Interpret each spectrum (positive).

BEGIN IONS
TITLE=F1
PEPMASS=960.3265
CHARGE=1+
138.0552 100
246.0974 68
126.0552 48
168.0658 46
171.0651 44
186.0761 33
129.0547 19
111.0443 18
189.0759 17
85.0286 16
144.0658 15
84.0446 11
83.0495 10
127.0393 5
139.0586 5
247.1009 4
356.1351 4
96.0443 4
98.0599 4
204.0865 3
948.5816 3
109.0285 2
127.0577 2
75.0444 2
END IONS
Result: Low-mass fragments fit 144.0658 C6H10NO3+, 85.0286 C4H5O2+, 84.0446 C4H6NO+, 83.0495 C5H7O+. No formula scored well. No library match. It comes off at 2.1 min.

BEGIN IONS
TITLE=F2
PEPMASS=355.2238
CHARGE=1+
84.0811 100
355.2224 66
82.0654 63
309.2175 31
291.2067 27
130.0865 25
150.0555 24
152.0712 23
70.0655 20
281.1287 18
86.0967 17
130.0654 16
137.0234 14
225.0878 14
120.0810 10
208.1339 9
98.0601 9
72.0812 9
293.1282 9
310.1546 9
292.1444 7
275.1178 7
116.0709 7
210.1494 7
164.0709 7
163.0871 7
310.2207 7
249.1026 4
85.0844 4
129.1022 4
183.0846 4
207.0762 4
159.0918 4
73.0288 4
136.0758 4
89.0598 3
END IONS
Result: Ion C18H31N2O5+, likely [M+H]+ of C18H30N2O5; structure open. It comes off at 2.2 min.
Fragment ions: m/z 355.2224 precursor | m/z 309.2175 C17H29N2O3+ loss of CH2O2 | m/z 291.2067 C17H27N2O2+ loss of CH2O2 + H2O | m/z 225.0878 C10H13N2O4+ | m/z 210.1494 C12H20NO2+ | m/z 208.1339 C12H18NO2+ | m/z 164.0709 C9H10NO2+ | m/z 163.0871 C9H11N2O+ | m/z 152.0712 C8H10NO2+ | m/z 150.0555 C8H8NO2+ | m/z 137.0234 C7H5O3+ | m/z 130.0865 C6H12NO2+ | m/z 130.0654 C9H8N+ | m/z 120.0810 C8H10N+ | m/z 116.0709 C5H10NO2+ | m/z 98.0601 C5H8NO+ | m/z 86.0967 C5H12N+ | m/z 84.0811 C5H10N+ | m/z 82.0654 C5H8N+ | m/z 72.0812 C4H10N+ | m/z 70.0655 C4H8N+

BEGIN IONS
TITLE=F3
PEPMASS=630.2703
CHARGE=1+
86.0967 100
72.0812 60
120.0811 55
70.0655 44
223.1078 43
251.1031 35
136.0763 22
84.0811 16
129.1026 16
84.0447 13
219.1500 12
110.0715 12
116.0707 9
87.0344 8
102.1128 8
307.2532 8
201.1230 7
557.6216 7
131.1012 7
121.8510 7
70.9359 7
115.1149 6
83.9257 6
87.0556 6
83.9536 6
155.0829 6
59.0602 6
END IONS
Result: Low-mass fragments fit 136.0763 C8H10NO+, 129.1026 C6H13N2O+, 120.0811 C8H10N+, 116.0707 C5H10NO2+, 87.0556 C3H7N2O+, 86.0967 C5H12N+, 84.0811 C5H10N+, 84.0447 C4H6NO+, 72.0812 C4H10N+, 70.0655 C4H8N+, 59.0602 C2H7N2+. Commonly read as 136.0763 (tyrosine immonium), 120.0811 (phenylalanine immonium), 86.0967 (leucine or isoleucine immonium), though other structures fit. Tentative formulas, best first: C24H44N3O16+, score 0.17. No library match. It comes off at 2.4 min.

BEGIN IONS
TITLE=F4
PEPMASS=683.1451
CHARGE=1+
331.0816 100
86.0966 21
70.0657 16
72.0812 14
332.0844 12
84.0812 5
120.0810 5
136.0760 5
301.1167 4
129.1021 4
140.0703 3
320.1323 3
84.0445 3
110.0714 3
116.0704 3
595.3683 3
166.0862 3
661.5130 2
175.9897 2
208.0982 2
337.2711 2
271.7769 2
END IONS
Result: Low-mass fragments fit 86.0966 C5H12N+, 84.0812 C5H10N+, 72.0812 C4H10N+, 70.0657 C4H8N+. Commonly read as 86.0966 (leucine or isoleucine immonium), 70.0657 (proline immonium), though other structures fit. No formula scored well. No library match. It comes off at 2.5 min.

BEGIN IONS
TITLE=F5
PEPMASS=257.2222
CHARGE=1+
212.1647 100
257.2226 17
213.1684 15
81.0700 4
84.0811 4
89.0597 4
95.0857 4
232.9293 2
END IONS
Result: Best ion formula, uncertain: C14H29N2O2+. The call may need more than this one scan. It comes off at 2.6 min.
Fragment ions: m/z 257.2226 precursor | m/z 212.1647 C12H22NO2+ loss of C2H7N | m/z 81.0700 C6H9+
Ranked candidates for C14H28N2O2 [M+H]+: N-[2-(hexanoylamino)ethyl]hexanamide, CCCCCC(=O)NCCNC(=O)CCCCC: 0.22 | something else: 0.78

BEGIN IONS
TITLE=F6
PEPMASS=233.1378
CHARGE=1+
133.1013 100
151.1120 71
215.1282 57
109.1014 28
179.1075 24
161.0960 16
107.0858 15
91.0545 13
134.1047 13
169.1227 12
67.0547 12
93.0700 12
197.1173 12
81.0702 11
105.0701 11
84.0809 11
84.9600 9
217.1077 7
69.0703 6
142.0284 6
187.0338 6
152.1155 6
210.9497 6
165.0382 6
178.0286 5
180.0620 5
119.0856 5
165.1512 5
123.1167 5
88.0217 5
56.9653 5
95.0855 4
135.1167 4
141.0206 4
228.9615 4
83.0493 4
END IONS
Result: Neutral losses: H2O to 215.1282, 2 H2O to 197.1173, CH2O2 + H2O to 169.1227. Low-mass fragments fit 133.1013 C10H13+, 119.0856 C9H11+, 109.1014 C8H13+, 107.0858 C8H11+, 105.0701 C8H9+, 93.0700 C7H9+, 91.0545 C7H7+, 84.0809 C5H10N+, 81.0702 C6H9+, 69.0703 C5H9+, 67.0547 C5H7+. No formula scored well. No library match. It comes off at 2.7 min.

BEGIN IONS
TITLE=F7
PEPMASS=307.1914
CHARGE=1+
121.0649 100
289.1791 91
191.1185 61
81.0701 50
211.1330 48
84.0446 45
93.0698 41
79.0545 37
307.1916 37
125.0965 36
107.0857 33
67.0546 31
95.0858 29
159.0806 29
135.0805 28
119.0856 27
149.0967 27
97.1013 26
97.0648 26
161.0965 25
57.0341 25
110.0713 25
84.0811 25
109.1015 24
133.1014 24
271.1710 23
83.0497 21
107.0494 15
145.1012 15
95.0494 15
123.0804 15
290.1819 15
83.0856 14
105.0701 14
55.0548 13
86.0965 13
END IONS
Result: Neutral losses: 2 H2O to 271.1710. Low-mass fragments fit 149.0967 C10H13O+, 145.1012 C11H13+, 133.1014 C10H13+, 125.0965 C8H13O+, 119.0856 C9H11+, 110.0713 C5H8N3+, 109.1015 C8H13+, 107.0857 C8H11+, 105.0701 C8H9+, 97.1013 C7H13+, 95.0858 C7H11+, 95.0494 C6H7O+, 93.0698 C7H9+, 86.0965 C5H12N+, 84.0811 C5H10N+, 84.0446 C4H6NO+, 83.0856 C6H11+, 83.0497 C5H7O+, 81.0701 C6H9+, 79.0545 C6H7+, 67.0546 C5H7+, 57.0341 C3H5O+, 55.0548 C4H7+. Commonly read as 110.0713 (histidine immonium), 84.0811 (lysine or pipecolate immonium), 84.0446 (glutamate or glutamine fragment), though other structures fit. No formula scored well. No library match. It comes off at 2.8 min.

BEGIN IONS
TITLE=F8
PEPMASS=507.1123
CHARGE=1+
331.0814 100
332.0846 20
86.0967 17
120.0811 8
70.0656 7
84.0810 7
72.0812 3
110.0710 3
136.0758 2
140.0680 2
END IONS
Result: Neutral losses: C6H8O6 to 331.0814. Low-mass fragments fit 120.0811 C8H10N+, 86.0967 C5H12N+, 84.0810 C5H10N+, 70.0656 C4H8N+. Commonly read as 86.0967 (leucine or isoleucine immonium), though other structures fit. No formula scored well. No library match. It comes off at 2.9 min.

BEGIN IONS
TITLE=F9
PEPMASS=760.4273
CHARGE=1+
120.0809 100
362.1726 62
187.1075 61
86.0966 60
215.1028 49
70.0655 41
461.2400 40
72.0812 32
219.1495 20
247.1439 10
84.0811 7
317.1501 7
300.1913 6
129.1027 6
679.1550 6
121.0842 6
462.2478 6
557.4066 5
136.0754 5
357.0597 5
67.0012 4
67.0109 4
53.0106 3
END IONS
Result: Ion C37H58N7O10+, likely [M+H]+ of C37H57N7O10; structure open. This scan alone may not settle the call. It comes off at 3.0 min.
Fragment ions: m/z 300.1913 C14H26N3O4+ | m/z 247.1439 C14H19N2O2+ | m/z 219.1495 C13H19N2O+ | m/z 215.1028 C9H15N2O4+ | m/z 187.1075 C8H15N2O3+ | m/z 136.0754 C8H10NO+ | m/z 129.1027 C6H13N2O+ | m/z 120.0809 C8H10N+ | m/z 86.0966 C5H12N+ | m/z 84.0811 C5H10N+ | m/z 72.0812 C4H10N+ | m/z 70.0655 C4H8N+

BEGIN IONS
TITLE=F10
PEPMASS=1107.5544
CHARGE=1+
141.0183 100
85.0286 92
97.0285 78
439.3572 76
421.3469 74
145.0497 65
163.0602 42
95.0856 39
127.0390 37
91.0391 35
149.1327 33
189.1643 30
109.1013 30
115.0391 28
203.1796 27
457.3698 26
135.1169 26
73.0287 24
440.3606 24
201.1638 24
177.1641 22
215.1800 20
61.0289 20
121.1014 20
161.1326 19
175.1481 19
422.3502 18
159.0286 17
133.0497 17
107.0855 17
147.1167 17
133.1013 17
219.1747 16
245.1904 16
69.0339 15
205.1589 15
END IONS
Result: Tentatively CC1(C)CC2C3=CCC4C5(C)CCC(OC6OC(C(=O)O)C(O)C(O)C6OC6OC(CO)C(O)C(O)C6OC6OC(CO)C(O)C(O)C6O)C(C)(CO)C5CCC4(C)C3(C)CCC2(C)C(OC2OCC(O)C(O)C2O)C1O or a related isomer (C53H86O24, [M+H]+). Class: Prenol lipids. It comes off at 3.0 min.
Fragment ions: m/z 457.3698 C30H49O3+ | m/z 439.3572 C30H47O2+ | m/z 421.3469 C30H45O+ | m/z 245.1904 C17H25O+ | m/z 219.1747 C15H23O+ | m/z 215.1800 C16H23+ | m/z 205.1589 C14H21O+ | m/z 203.1796 C15H23+ | m/z 201.1638 C15H21+ | m/z 189.1643 C14H21+ | m/z 177.1641 C13H21+ | m/z 175.1481 C13H19+ | m/z 163.0602 C6H11O5+ | m/z 161.1326 C12H17+ | m/z 159.0286 C6H7O5+ | m/z 149.1327 C11H17+ | m/z 147.1167 C11H15+ | m/z 145.0497 C6H9O4+ | m/z 141.0183 C6H5O4+ | m/z 135.1169 C10H15+ | m/z 133.1013 C10H13+ | m/z 133.0497 C5H9O4+ | m/z 127.0390 C6H7O3+ | m/z 121.1014 C9H13+ | m/z 115.0391 C5H7O3+ | m/z 109.1013 C8H13+ | m/z 107.0855 C8H11+ | m/z 97.0285 C5H5O2+ | m/z 95.0856 C7H11+ | m/z 91.0391 C3H7O3+ | m/z 85.0286 C4H5O2+ | m/z 73.0287 C3H5O2+ | m/z 69.0339 C4H5O+ | m/z 61.0289 C2H5O2+
Ranked candidates for C53H86O24 [M+H]+: Soyasaponin A2, CC1(C)CC2C3=CCC4C5(C)CCC(OC6OC(C(=O)O)C(O)C(O)C6OC6OC(CO)C(O)C(O)C6O)C(C)(CO)C5CCC4(C)C3(C)CCC2(C)C(OC2OCC(O)C(OC3OC(CO)C(O)C(O)C3O)C2O)C1O: 0.30 | CC1(C)CC2C3=CCC4C5(C)CCC(OC6OC(C(=O)O)C(O)C(O)C6OC6OC(CO)C(O)C(O)C6O)C(C)(CO)C5CCC4(C)C3(C)CCC2(C)C(OC2OCC(O)C(O)C2OC2OC(CO)C(O)C(O)C2O)C1O: 0.12 | CC1(C)CC2C3=CCC4C5(C)CCC(OC6OC(C(=O)O)C(O)C(O)C6OC6OC(CO)C(O)C(O)C6OC6OC(CO)C(O)C(O)C6O)C(C)(CO)C5CCC4(C)C3(C)CCC2(C)C(OC2OCC(O)C(O)C2O)C1O: 0.06 | CC1(C)CC(O)C2(CO)C(O)CC3(C)C(=CCC4C5(C)CCC(OC6OC(C(=O)O)C(O)C(OC7OCC(O)C(O)C7OC7OC(CO)C(O)C(O)C7O)C6OC6OC(CO)C(O)C(O)C6O)C(C)(C)C5CCC43C)C2C1: 0.06 | something else: 0.46

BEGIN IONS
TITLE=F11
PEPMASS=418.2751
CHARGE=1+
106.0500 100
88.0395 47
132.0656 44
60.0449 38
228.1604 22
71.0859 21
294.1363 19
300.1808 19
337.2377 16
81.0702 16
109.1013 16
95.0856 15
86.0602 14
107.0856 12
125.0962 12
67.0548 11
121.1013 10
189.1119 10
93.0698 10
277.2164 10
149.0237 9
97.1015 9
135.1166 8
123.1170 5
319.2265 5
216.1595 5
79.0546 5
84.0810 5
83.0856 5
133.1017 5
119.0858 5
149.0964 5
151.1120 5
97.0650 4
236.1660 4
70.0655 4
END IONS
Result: Low-mass fragments fit 135.1166 C10H15+, 132.0656 C5H10NO3+, 123.1170 C9H15+, 121.1013 C9H13+, 109.1013 C8H13+, 107.0856 C8H11+, 106.0500 C3H8NO3+, 97.1015 C7H13+, 95.0856 C7H11+, 93.0698 C7H9+, 88.0395 C3H6NO2+, 86.0602 C4H8NO+, 84.0810 C5H10N+, 81.0702 C6H9+, 79.0546 C6H7+, 71.0859 C5H11+, 67.0548 C5H7+, 60.0449 C2H6NO+. No formula scored well. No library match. It comes off at 3.4 min.

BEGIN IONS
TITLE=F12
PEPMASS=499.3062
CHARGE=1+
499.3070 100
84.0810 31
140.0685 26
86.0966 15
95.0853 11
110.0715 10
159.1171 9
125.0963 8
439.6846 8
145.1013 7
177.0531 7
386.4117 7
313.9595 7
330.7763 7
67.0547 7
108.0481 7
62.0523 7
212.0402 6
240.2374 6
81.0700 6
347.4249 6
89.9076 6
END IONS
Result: Low-mass fragments fit 159.1171 C12H15+, 145.1013 C11H13+, 95.0853 C7H11+, 86.0966 C5H12N+, 84.0810 C5H10N+, 81.0700 C6H9+, 67.0547 C5H7+. Commonly read as 86.0966 (leucine or isoleucine immonium), 84.0810 (lysine or pipecolate immonium), though other structures fit. No formula scored well. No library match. It comes off at 3.4 min.

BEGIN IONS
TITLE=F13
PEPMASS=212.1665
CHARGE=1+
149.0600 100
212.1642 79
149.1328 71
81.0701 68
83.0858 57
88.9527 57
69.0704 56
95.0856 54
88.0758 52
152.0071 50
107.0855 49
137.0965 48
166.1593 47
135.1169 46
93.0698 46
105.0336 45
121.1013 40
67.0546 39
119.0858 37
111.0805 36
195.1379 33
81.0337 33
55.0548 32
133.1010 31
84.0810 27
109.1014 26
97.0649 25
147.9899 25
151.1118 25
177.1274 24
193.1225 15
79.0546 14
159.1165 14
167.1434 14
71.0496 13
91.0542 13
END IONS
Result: Low-mass fragments fit 166.1593 C11H20N+, 149.1328 C11H17+, 137.0965 C9H13O+, 121.1013 C9H13+, 109.1014 C8H13+, 88.0758 C4H10NO+, 84.0810 C5H10N+, 83.0858 C6H11+, 81.0701 C6H9+, 81.0337 C5H5O+, 79.0546 C6H7+, 71.0496 C4H7O+, 69.0704 C5H9+, 67.0546 C5H7+, 55.0548 C4H7+. Commonly read as 84.0810 (lysine or pipecolate immonium), though other structures fit. No formula scored well. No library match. It comes off at 3.4 min.

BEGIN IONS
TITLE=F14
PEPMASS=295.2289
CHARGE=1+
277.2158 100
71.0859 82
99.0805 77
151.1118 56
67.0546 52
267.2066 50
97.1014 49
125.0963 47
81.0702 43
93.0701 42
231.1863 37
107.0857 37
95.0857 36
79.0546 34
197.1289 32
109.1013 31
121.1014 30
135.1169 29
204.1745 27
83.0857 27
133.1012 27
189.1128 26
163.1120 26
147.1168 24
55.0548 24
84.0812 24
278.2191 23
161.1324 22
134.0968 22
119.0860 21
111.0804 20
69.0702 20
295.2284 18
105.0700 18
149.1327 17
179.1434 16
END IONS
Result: Low-mass fragments fit 149.1327 C11H17+, 121.1014 C9H13+, 119.0860 C9H11+, 107.0857 C8H11+, 97.1014 C7H13+, 95.0857 C7H11+, 93.0701 C7H9+, 84.0812 C5H10N+, 83.0857 C6H11+, 81.0702 C6H9+, 79.0546 C6H7+, 71.0859 C5H11+, 69.0702 C5H9+, 67.0546 C5H7+, 55.0548 C4H7+. Commonly read as 84.0812 (lysine or pipecolate immonium), though other structures fit. No formula scored well. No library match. It comes off at 3.5 min.

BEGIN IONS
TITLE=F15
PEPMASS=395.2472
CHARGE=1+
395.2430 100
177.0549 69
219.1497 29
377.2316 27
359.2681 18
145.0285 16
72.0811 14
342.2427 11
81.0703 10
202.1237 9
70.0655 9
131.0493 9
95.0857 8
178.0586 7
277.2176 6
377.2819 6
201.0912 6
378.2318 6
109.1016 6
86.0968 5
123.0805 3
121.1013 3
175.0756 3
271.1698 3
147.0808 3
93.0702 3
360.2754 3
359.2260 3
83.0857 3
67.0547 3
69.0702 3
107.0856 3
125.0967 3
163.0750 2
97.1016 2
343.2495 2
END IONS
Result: Low-mass fragments fit 109.1016 C8H13+, 95.0857 C7H11+, 86.0968 C5H12N+, 81.0703 C6H9+, 72.0811 C4H10N+, 70.0655 C4H8N+. No formula scored well. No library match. It comes off at 3.6 min.

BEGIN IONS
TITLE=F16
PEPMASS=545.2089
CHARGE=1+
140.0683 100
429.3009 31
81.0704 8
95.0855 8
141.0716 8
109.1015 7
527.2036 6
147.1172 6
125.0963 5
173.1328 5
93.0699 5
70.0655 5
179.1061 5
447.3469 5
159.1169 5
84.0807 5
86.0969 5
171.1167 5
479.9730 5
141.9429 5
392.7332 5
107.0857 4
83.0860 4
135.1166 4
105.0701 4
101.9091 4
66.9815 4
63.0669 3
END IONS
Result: Low-mass fragments fit 173.1328 C13H17+, 147.1172 C11H15+, 109.1015 C8H13+, 95.0855 C7H11+, 93.0699 C7H9+, 81.0704 C6H9+, 70.0655 C4H8N+. No formula scored well. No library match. It comes off at 3.8 min.

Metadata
Organism: Mus musculus
Acquired on: Q Exactive
Method: C18 UHPLC, Q Exactive, positive mode
Material: feces
Strain: C57BL/6N
Study: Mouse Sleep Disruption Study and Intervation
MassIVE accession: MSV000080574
